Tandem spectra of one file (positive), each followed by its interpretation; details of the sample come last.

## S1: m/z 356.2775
{"mz": [338.2693, 356.2774, 340.2833, 339.2709, 322.2717, 320.2596, 140.1443, 95.0849, 340.2259, 107.0837, 321.2556, 213.1688, 339.2206, 173.1292, 323.2797, 144.0998, 338.1561, 142.0838, 151.0773, 341.2947], "rel": [100, 83, 23, 21, 17, 13, 5, 5, 4, 3, 3, 3, 3, 2, 2, 2, 2, 2, 2, 2], "ann": ["C20H36NO3+ (loss of H2O)", "precursor", "", "", "", "C20H34NO2+ (loss of 2 H2O)", "C9H18N+", "C7H11+", "", "", "", "", "", "", "", "", "", "", "", ""]}
Result: Likely formula C20H37NO4 ([M+H]+, ion C20H38NO4+). Confidence 0.79. Elutes at 3.7 min.

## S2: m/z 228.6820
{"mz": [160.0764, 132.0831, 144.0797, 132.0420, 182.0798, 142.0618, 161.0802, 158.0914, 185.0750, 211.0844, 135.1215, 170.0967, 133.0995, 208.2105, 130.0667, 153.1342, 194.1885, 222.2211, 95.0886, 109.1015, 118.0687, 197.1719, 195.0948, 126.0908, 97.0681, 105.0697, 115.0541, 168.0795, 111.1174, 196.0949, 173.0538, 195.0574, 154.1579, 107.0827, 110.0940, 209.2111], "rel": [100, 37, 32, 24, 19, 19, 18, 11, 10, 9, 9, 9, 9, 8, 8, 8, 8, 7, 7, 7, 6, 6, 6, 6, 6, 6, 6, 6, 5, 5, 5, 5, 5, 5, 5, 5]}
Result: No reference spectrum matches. No formula scored well. Elutes at 3.6 min.

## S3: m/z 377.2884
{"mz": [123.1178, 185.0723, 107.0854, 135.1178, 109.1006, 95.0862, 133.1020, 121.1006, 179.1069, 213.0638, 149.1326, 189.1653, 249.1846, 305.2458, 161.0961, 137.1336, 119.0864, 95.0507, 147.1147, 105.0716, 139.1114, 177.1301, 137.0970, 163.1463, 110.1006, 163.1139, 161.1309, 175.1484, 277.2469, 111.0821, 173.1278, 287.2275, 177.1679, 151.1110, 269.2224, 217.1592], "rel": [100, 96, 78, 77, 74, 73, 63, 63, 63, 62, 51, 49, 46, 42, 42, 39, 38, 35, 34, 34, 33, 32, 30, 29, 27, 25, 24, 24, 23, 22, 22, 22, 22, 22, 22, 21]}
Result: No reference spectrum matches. No formula scored well. By mass alone: 137.1336 C10H17+, 135.1178 C10H15+, 123.1178 C9H15+, 111.0821 C7H11O+, 95.0862 C7H11+, 95.0507 C6H7O+. Elutes at 4.1 min.

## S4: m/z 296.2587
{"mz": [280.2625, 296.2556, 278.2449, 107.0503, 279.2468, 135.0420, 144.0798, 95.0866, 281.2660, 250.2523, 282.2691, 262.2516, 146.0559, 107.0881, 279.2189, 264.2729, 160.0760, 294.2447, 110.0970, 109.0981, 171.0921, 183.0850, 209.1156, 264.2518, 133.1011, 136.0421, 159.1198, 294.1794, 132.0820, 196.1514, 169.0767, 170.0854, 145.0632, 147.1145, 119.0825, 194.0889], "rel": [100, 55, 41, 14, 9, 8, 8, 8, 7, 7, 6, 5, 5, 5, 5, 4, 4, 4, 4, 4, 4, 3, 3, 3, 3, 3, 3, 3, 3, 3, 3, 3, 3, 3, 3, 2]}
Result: Best ion formula, uncertain: C18H34NO2+. Elutes at 4.1 min.

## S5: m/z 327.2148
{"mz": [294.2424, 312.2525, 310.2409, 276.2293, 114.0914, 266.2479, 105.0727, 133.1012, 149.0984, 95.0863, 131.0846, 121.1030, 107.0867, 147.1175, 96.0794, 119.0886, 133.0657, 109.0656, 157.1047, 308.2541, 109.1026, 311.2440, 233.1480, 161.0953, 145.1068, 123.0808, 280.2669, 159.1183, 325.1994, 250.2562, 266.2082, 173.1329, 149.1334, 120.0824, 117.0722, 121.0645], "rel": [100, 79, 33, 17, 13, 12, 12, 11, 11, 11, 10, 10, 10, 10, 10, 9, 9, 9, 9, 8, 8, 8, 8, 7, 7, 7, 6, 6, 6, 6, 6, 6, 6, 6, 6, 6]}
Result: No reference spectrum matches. No formula scored well. By mass alone: 149.1334 C11H17+, 109.1026 C8H13+, 107.0867 C8H11+, 95.0863 C7H11+. Elutes at 3.8 min.

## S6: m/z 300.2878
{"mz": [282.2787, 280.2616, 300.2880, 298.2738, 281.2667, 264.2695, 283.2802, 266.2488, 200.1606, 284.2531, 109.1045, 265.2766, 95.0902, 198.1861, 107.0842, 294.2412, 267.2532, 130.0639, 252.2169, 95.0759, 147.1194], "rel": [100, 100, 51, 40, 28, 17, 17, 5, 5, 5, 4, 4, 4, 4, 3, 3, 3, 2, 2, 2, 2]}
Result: A weak lead: SPB 18:1;O2, C18H37NO2, [M+H]+. Elutes at 4.2 min.

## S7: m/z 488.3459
{"mz": [488.3462, 470.3366, 278.2477, 452.3244, 471.3392, 158.0607, 146.0602, 296.2587, 307.2738, 325.2828, 453.3313, 279.2500, 175.0884, 128.1068, 295.2736, 297.2598, 472.3429, 130.0632, 308.2793, 159.0626, 326.2843, 193.0990, 470.2173, 147.0641, 187.0887, 145.1012, 314.2755, 454.3352, 147.1178, 159.1154, 173.1316], "rel": [100, 59, 30, 22, 20, 19, 15, 13, 11, 10, 8, 7, 6, 3, 3, 3, 3, 3, 3, 2, 2, 2, 2, 2, 2, 1, 1, 1, 1, 1, 1], "ann": ["precursor", "C28H44N3O3+ (loss of H2O)", "C18H32NO+", "C28H42N3O2+ (loss of 2 H2O)", "", "C10H8NO+", "C9H8NO+", "C18H34NO2+", "C19H35N2O+", "C19H37N2O2+", "", "", "", "C7H14NO+", "C18H35N2O+", "", "", "", "", "", "", "", "", "", "", "", "", "", "", "", ""]}
Result: Best ion formula, uncertain: C28H46N3O4+. Confidence 0.59. Elutes at 4.0 min.

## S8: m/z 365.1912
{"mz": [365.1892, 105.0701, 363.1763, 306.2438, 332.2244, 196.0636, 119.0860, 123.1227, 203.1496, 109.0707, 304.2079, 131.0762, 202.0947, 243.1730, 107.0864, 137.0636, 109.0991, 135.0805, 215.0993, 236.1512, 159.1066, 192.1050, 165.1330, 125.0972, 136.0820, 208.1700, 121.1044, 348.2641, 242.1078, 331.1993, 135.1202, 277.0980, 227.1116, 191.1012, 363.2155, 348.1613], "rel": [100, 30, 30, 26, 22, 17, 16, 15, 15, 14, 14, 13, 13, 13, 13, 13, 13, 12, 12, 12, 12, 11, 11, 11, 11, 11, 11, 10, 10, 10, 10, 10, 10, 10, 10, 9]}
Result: Best ion formula, uncertain: C18H30NaO6+. Another ion of the same compound would help confirm this. Elutes at 4.2 min.

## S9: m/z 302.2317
{"mz": [284.2208, 302.2317, 266.2117, 285.2204, 248.2003, 240.1998, 267.2124, 146.0978, 245.0703, 263.0789, 222.1801, 257.1295, 285.1863, 300.2505, 214.1812, 282.2401, 192.1033, 249.1953, 282.2634, 109.1011, 227.0609, 189.0428, 220.2050, 133.1011, 254.2137, 95.0867, 121.0993], "rel": [100, 61, 35, 16, 15, 10, 9, 7, 7, 6, 5, 4, 4, 3, 3, 3, 3, 3, 3, 3, 3, 2, 2, 2, 2, 2, 2], "ann": ["C16H30NO3+ (loss of H2O)", "precursor", "C16H28NO2+ (loss of 2 H2O)", "", "C16H26NO+ (loss of 3 H2O)", "", "", "C10H12N+", "", "", "", "", "", "", "", "", "", "", "", "", "", "", "", "", "", "", ""]}
Result: Best ion formula, uncertain: C16H32NO4+. Confidence 0.79. Elutes at 3.4 min.

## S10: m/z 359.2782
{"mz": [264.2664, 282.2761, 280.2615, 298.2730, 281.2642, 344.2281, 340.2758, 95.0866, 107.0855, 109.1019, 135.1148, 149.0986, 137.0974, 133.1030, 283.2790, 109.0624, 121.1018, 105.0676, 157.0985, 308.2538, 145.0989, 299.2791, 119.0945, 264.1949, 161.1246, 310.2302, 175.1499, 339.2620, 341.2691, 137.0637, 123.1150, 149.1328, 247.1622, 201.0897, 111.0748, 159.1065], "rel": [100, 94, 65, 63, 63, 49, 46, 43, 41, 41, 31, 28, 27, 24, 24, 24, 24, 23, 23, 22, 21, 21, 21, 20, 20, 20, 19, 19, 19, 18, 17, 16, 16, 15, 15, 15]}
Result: Best ion formula, uncertain: C20H39O5+. This spectrum alone may not be enough to confirm it. Elutes at 4.2 min.

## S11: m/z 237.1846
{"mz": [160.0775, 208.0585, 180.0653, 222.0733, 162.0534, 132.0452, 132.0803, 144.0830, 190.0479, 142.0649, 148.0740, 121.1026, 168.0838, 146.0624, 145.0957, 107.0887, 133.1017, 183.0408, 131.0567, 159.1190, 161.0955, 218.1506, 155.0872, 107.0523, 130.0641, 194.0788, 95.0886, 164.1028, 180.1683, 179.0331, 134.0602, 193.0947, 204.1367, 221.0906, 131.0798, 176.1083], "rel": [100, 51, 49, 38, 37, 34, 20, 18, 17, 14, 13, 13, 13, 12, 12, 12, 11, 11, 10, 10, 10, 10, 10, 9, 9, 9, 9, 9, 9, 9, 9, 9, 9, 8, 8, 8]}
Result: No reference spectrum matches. No formula scored well. By mass alone: 133.1017 C10H13+, 121.1026 C9H13+. Elutes at 3.4 min.

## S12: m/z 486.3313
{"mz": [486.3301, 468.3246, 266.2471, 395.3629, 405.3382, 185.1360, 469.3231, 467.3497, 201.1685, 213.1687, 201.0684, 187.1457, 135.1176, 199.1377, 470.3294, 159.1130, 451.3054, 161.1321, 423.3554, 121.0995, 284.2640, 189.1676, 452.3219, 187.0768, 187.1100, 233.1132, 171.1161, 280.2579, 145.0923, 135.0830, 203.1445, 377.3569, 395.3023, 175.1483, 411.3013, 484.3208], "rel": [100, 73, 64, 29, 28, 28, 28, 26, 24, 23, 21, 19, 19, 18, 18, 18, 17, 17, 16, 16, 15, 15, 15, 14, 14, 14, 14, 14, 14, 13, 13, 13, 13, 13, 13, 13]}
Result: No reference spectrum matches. No formula scored well. Neutral losses: H2O to 468.3246, C2H5NO2 to 411.3013. By mass alone: 135.1176 C10H15+. Elutes at 4.1 min.

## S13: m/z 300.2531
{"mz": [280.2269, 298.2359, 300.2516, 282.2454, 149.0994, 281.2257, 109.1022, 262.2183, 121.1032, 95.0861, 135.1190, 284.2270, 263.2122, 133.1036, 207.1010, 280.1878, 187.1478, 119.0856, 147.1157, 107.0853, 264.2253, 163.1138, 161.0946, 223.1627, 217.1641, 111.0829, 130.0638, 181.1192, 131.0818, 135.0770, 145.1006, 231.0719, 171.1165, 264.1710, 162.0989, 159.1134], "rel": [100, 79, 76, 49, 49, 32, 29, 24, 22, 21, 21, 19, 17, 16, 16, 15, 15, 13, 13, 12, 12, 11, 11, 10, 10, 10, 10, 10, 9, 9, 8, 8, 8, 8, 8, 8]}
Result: Best ion formula, uncertain: C17H34NO3+. Elutes at 3.6 min.

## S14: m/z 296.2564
{"mz": [278.2465, 296.2570, 280.2626, 279.2515, 280.2263, 250.2054, 276.2303, 107.0874, 164.1130, 262.2585, 294.2406, 121.1015, 205.1093, 208.2114, 135.0786, 278.1614, 123.0794, 183.1139, 149.0999, 260.1367, 145.1003, 159.1139, 109.0685, 157.1017, 237.0997, 110.0977, 250.0858, 129.0760, 173.0952, 209.0782, 234.0480, 233.0943, 263.1000, 151.0840, 149.0761, 180.1708], "rel": [100, 48, 19, 17, 9, 8, 8, 7, 7, 7, 7, 7, 6, 6, 6, 6, 6, 6, 6, 6, 6, 5, 5, 5, 5, 5, 5, 4, 4, 4, 4, 4, 4, 4, 4, 4], "ann": ["C18H32NO+ (loss of H2O)", "precursor", "", "", "C17H30NO2+ (loss of CH4)", "", "", "", "", "", "", "C9H13+", "", "", "C9H11O+", "", "C8H11O+", "", "", "", "C11H13+", "", "", "C12H13+", "", "C7H12N+", "", "", "", "", "", "", "", "", "", ""]}
Result: Best ion formula, uncertain: C18H34NO2+. Confidence 0.84. Elutes at 3.3 min.

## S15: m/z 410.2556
{"mz": [330.2984, 312.2902, 331.3046, 313.2904, 294.2816, 410.2500, 392.2467, 408.2450, 107.0879, 310.2691, 328.2807, 311.2755, 395.2194, 339.1623, 212.0970, 119.0857, 121.0686, 109.0678, 391.2173, 311.1149, 331.2438, 298.2466, 330.2000, 394.2149, 227.1379, 408.1779, 137.0950, 391.1726, 294.2527, 332.2996, 109.1020, 394.2702, 346.1065, 292.2595, 393.2448, 136.0686], "rel": [100, 54, 21, 9, 5, 4, 4, 4, 4, 4, 4, 3, 3, 3, 3, 3, 3, 3, 3, 3, 3, 2, 2, 2, 2, 2, 2, 2, 2, 2, 2, 2, 2, 2, 2, 2], "ann": ["C19H40NO3+ (loss of SO3)", "C19H38NO2+ (loss of H2O4S)", "", "", "", "", "C19H38NO5S+ (loss of H2O)", "", "", "", "", "", "", "", "", "", "", "", "", "", "", "", "", "", "", "", "", "", "", "", "", "", "", "", "", ""]}
Result: Best ion formula, uncertain: C19H40NO6S+. Confidence 0.52. Elutes at 3.3 min.

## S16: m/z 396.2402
{"mz": [298.2738, 316.2838, 280.2642, 296.2580, 299.2772, 278.2471, 281.2683, 317.2871, 262.2518, 314.2689, 394.2281, 315.2747, 376.2062, 297.2605, 263.2510, 279.2486, 107.0846, 145.1005, 237.1094, 198.1097, 300.2748, 95.0845, 296.1253, 119.0879], "rel": [100, 71, 43, 21, 17, 12, 12, 12, 11, 10, 4, 3, 3, 3, 3, 3, 3, 2, 2, 2, 2, 2, 2, 2], "ann": ["C18H36NO2+ (loss of H2O4S)", "C18H38NO3+ (loss of SO3)", "", "C18H34NO2+ (loss of H4O4S)", "", "", "", "", "", "C18H36NO3+ (loss of H2O3S)", "", "", "", "", "", "", "", "", "", "", "", "", "", ""]}
Result: Likely formula C18H37NO6S ([M+H]+, ion C18H38NO6S+). Confidence 0.78. Elutes at 3.3 min.
Structure candidates for C18H37NO6S [M+H]+, most likely first: CCCCCCCCCCCC=CCC(OS(=O)(=O)O)C(O)C(N)CO: 27%; CC(C)CCCCCCCCC=CCC(OS(=O)(=O)O)C(O)C(N)CO: 12%; not listed: 61%

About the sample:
Source given for the study: animalia
MS platform: maXis
Preparation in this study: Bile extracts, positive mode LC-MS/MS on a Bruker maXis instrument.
This injection: method: positive mode LC-MS/MS, maXis; material: feces
Data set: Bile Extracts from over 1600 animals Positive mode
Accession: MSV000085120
